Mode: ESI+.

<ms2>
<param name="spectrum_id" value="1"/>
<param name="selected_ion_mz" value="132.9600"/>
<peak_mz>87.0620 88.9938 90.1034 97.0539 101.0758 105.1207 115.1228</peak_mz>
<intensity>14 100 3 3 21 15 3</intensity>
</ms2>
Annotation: Likely inorganic or metal-containing ion. This scan alone may not settle the call. Estimated probability 0.78. It comes off at 8.4 min.

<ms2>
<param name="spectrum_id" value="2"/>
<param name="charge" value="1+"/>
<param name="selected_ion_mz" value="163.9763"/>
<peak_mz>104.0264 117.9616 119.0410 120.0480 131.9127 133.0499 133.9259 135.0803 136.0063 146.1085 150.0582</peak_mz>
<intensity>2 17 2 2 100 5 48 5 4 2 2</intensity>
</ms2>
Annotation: Likely inorganic or metal-containing ion. This scan alone may not settle the call. Estimated probability 0.78. It comes off at 8.4 min.

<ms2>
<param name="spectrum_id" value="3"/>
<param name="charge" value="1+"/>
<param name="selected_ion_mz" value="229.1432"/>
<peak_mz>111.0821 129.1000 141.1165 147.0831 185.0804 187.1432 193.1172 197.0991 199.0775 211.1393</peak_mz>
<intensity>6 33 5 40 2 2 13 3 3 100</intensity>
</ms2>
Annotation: Tentative composition C12H21O4+. Much of the strong signal is not assigned to this ion. It comes off at 8.4 min.

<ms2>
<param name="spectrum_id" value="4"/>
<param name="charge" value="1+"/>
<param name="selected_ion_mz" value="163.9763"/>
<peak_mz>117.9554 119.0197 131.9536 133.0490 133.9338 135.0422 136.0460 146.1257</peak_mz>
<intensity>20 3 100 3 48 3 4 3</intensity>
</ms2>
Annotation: Likely inorganic or metal-containing ion. This scan alone may not settle the call. Estimated probability 0.75. It comes off at 8.4 min.

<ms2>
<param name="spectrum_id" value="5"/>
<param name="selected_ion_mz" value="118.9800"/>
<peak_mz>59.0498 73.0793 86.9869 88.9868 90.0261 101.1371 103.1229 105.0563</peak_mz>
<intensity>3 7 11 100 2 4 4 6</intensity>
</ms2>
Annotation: Likely inorganic or metal-containing ion. This scan alone may not settle the call. Estimated probability 0.78. It comes off at 8.3 min.

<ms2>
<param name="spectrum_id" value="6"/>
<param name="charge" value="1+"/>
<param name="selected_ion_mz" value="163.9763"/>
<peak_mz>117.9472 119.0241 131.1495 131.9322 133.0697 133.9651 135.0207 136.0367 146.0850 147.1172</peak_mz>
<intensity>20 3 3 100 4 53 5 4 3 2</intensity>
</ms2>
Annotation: Likely inorganic or metal-containing ion. This scan alone may not settle the call. Estimated probability 0.77. It comes off at 8.4 min.

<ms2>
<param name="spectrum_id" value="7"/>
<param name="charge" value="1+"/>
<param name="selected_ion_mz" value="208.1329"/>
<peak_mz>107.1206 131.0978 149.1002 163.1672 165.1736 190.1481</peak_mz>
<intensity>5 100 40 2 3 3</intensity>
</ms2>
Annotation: Tentative composition C12H18NO2+. This scan alone may not settle the call. Much of the strong signal is not assigned to this ion. It comes off at 8.4 min.

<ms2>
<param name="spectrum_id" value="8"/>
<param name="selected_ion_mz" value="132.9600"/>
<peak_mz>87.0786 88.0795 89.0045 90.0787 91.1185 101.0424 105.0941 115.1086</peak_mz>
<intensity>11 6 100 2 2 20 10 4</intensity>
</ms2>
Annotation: Likely inorganic or metal-containing ion. This scan alone may not settle the call. Estimated probability 0.78. It comes off at 8.3 min.

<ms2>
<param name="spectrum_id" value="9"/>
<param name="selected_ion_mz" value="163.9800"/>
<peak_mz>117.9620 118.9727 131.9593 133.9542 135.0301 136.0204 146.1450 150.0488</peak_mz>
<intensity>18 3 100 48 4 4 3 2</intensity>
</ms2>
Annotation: Likely inorganic or metal-containing ion. This scan alone may not settle the call. Estimated probability 0.78. It comes off at 8.4 min.

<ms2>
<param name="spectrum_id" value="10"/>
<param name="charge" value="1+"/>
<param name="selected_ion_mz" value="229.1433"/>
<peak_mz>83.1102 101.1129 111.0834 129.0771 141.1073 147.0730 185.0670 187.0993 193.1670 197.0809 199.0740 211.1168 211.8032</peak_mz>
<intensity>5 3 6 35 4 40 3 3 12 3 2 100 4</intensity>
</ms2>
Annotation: Tentative composition C12H21O4+. This scan alone may not settle the call. Much of the strong signal is not assigned to this ion. It comes off at 8.3 min.

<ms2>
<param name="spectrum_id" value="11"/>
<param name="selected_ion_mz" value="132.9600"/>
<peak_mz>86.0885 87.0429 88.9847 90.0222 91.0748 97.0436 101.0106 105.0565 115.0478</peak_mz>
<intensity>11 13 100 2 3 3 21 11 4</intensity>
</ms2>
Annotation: Likely inorganic or metal-containing ion. This scan alone may not settle the call. Estimated probability 0.78. It comes off at 8.3 min.

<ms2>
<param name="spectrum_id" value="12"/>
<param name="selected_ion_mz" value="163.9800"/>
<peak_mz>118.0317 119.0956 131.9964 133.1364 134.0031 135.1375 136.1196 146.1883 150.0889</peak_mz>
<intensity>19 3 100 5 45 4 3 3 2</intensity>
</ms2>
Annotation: Likely inorganic or metal-containing ion. This scan alone may not settle the call. Estimated probability 0.78. It comes off at 8.3 min.

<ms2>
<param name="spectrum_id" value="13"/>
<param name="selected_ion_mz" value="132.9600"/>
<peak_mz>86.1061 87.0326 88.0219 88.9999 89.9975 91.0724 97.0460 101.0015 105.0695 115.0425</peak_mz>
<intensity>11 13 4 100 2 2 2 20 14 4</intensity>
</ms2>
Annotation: Likely inorganic or metal-containing ion. This scan alone may not settle the call. Estimated probability 0.78. It comes off at 8.4 min.

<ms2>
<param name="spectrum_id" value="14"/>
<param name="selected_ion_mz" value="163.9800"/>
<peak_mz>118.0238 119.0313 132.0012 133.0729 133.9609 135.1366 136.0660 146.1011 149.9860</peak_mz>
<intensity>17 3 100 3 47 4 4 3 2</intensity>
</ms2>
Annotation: Likely inorganic or metal-containing ion. This scan alone may not settle the call. Estimated probability 0.78. It comes off at 8.3 min.

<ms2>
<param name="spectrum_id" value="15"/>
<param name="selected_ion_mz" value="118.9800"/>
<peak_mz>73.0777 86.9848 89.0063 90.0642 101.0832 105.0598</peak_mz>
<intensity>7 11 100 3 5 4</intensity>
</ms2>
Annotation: Likely inorganic or metal-containing ion. This scan alone may not settle the call. Estimated probability 0.78. It comes off at 8.4 min.

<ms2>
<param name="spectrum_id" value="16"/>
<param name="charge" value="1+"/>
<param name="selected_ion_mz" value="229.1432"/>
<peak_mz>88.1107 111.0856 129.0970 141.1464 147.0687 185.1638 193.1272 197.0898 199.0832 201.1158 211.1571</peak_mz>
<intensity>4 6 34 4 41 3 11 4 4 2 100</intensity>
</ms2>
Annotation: Ion formula C12H21O4+; adduct and structure open. This scan alone may not settle the call. Much of the strong signal is not assigned to this ion. It comes off at 8.4 min.

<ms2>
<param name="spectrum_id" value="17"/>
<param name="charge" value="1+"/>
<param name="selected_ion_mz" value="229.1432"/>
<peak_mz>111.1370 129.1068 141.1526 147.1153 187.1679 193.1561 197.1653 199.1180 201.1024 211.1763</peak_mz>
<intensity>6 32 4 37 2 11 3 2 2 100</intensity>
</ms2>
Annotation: Tentative composition C12H21O4+. This scan alone may not settle the call. Much of the strong signal is not assigned to this ion. It comes off at 8.4 min.

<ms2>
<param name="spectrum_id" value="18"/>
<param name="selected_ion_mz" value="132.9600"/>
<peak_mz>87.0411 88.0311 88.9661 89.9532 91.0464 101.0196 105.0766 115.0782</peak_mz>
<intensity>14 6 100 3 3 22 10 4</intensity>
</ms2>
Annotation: Likely inorganic or metal-containing ion. This scan alone may not settle the call. Estimated probability 0.78. It comes off at 8.4 min.

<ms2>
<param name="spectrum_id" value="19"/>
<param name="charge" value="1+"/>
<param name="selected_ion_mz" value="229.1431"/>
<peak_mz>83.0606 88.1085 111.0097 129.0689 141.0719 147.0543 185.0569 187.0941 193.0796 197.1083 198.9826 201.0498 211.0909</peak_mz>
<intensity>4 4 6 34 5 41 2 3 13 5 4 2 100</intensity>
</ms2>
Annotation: Ion formula C12H21O4+; adduct and structure open. This scan alone may not settle the call. Much of the strong signal is not assigned to this ion. It comes off at 8.4 min.

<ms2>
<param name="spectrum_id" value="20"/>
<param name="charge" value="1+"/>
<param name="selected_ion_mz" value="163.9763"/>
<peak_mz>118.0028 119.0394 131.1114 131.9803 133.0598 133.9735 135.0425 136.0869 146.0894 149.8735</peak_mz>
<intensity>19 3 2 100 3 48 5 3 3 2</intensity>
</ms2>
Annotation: Likely inorganic or metal-containing ion. This scan alone may not settle the call. Estimated probability 0.78. It comes off at 8.4 min.

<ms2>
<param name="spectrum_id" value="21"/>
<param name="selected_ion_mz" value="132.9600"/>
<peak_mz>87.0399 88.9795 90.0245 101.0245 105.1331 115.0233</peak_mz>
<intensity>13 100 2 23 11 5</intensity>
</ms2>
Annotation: Likely inorganic or metal-containing ion. This scan alone may not settle the call. Estimated probability 0.78. It comes off at 8.4 min.

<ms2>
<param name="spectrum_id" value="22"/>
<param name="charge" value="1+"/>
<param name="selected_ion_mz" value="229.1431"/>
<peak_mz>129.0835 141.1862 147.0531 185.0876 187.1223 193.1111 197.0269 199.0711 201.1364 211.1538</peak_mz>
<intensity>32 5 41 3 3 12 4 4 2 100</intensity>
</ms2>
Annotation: Tentative composition C12H21O4+. This scan alone may not settle the call. Much of the strong signal is not assigned to this ion. It comes off at 8.4 min.

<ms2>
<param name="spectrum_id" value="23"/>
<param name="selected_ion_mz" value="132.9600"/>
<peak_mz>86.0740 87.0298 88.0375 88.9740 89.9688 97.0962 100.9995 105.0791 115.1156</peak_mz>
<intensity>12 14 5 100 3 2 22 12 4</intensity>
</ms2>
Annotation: Likely inorganic or metal-containing ion. This scan alone may not settle the call. Estimated probability 0.78. It comes off at 8.4 min.

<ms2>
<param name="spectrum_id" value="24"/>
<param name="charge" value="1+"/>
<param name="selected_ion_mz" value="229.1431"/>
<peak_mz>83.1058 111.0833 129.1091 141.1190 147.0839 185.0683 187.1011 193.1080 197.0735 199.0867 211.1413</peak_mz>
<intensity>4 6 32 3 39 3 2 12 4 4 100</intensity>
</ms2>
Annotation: Tentative composition C12H21O4+. This scan alone may not settle the call. Much of the strong signal is not assigned to this ion. It comes off at 8.3 min.

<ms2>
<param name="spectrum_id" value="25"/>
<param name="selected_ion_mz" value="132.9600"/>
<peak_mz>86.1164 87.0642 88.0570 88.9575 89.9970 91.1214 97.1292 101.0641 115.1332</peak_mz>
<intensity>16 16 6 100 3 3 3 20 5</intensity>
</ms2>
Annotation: Likely inorganic or metal-containing ion. This scan alone may not settle the call. Estimated probability 0.78. It comes off at 8.4 min.

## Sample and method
Source: Homo sapiens
Mass spectrometer: LTQ Orbitrap Velos (Thermo Scientific)
Study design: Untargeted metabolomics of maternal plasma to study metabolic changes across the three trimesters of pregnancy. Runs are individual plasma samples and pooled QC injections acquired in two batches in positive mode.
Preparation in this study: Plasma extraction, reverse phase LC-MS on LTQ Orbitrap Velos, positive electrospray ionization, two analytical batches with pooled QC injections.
Material: maternal plasma
Title: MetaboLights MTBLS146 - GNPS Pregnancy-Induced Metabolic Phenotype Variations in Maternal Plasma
